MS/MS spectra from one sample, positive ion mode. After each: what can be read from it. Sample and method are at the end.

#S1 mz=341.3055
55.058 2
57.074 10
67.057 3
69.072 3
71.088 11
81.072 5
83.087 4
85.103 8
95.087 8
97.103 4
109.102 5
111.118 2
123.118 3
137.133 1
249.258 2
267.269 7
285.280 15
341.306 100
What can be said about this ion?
Ion formula C21H41O3+; adduct and structure open. This scan alone may not settle the call. Elutes at 8.8 min.

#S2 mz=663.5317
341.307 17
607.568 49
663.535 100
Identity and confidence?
Likely inorganic or metal-containing ion. This scan alone may not settle the call. Confidence 0.78. Elutes at 8.8 min.

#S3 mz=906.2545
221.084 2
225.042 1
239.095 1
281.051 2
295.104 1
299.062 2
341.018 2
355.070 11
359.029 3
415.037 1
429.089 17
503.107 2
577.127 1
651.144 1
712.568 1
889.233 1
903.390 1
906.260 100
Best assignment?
Likely siloxane background ion. Confidence 0.95. Elutes at 9.4 min.

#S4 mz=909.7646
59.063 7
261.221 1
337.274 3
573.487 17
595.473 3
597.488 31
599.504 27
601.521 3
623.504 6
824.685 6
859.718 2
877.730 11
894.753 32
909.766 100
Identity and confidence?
Ion formula C57H101N2O6+; adduct and structure open. This ion alone may not settle the call. Confidence 0.94. Elutes at 9.9 min.
Fragment ions: 337.274 C21H37O3+; 601.521 C39H69O4+; 909.766 C57H101N2O6+ (precursor)

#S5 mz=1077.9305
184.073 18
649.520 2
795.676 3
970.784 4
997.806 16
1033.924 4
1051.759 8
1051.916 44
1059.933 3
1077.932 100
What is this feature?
Ion formula probably C65H126N2O7P+. Confidence 0.51. Elutes at 10.0 min.
Fragment ions: 184.073 C5H15NO4P+; 795.676 C47H92N2O5P+; 1051.916 C63H124N2O7P+ (C2H2 lost); 1077.932 C65H126N2O7P+ (precursor)

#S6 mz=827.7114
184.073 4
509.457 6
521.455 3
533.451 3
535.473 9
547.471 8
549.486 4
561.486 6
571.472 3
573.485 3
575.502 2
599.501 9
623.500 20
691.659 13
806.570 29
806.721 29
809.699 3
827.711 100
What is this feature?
Ion formula probably C53H95O6+. Elutes at 9.9 min.

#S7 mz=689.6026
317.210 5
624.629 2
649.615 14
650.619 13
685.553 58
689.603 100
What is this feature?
Likely inorganic or metal-containing ion. Confidence 0.80. Elutes at 9.4 min.

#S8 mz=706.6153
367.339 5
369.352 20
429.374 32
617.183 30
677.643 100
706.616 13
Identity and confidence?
Ion formula C47H80NO3+; adduct and structure open. This scan alone may not settle the call. Much of the strong signal is not assigned to this ion. Elutes at 9.8 min.

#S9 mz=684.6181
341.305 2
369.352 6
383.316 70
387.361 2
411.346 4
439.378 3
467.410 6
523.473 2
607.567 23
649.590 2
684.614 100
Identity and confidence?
Ion formula probably C41H82NO6+. Elutes at 9.1 min.
Fragment ions: 369.352 C27H45+; 383.316 C23H43O4+; 411.346 C25H47O4+; 439.378 C27H51O4+; 467.410 C29H55O4+; 607.567 C39H75O4+ (C2H7NO2 lost); 684.614 C41H82NO6+ (precursor)

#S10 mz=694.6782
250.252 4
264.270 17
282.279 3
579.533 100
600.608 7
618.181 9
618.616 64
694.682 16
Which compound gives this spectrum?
Likely inorganic or metal-containing ion. This scan alone may not settle the call. Confidence 0.66. Elutes at 8.7 min.

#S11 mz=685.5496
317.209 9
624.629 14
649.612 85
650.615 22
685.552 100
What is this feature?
Likely inorganic or metal-containing ion. Confidence 0.80. Elutes at 9.4 min.

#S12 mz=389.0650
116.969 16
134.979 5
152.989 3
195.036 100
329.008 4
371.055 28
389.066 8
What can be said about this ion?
The ion at 195.036 would be the monomer if this is a proton-bound dimer. Neutral losses: H2O to 371.055. Elutes at 8.8 min.

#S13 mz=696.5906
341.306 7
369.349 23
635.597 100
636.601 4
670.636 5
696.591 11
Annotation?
Ion formula probably C45H78NO4+. Class: Steroids and steroid derivatives. This scan alone may not settle the call. Confidence 0.90. Elutes at 9.3 min.
Fragment ions: 341.306 C21H41O3+; 635.597 C44H77NO+•; 696.591 C45H78NO4+ (precursor)

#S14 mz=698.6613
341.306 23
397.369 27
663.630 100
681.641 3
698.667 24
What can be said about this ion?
Ion formula probably C43H88NO5+. Elutes at 9.5 min.
Fragment ions: 341.306 C21H41O3+; 397.369 C25H49O3+; 663.630 C43H83O4+ (H2O + NH3 lost); 698.667 C43H88NO5+ (precursor)

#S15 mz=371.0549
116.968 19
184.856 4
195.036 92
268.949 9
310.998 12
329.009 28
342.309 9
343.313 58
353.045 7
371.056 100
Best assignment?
Likely metal adduct ion. Confidence 0.78. Elutes at 8.8 min.

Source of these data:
Species: Mus musculus
Treatment: Mediterranean diet (maternal)
Method: QTOF positive mode
Time: 10.1 months of age
Material: plasma
Dataset: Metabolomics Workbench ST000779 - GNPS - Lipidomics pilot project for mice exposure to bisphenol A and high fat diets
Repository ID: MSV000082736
